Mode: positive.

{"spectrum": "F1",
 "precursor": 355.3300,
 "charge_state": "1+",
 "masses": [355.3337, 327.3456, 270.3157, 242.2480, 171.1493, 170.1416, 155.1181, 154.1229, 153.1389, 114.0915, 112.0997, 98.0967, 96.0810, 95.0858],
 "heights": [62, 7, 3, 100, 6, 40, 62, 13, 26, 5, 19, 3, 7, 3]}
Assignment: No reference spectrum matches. Ranked ion formulas (unconfirmed): C21H43N2O2+ 0.19. Small ions: 153.1389 C9H17N2+, 96.0810 C6H10N+. tR 1929 s.

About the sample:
Source: Mus musculus; MERS coronavirus
Acquired on: LTQ Orbitrap Velos
This injection: method: lipidomics LC-MS/MS positive mode, LTQ Orbitrap Velos, HSS T3; strain: C57BL/6J-hDPP4; dose: 5x10^6 pfu; time: day 7; material: lung; treatment: icMERS-CoV MA1 infection, 5x10^6 pfu
Dataset: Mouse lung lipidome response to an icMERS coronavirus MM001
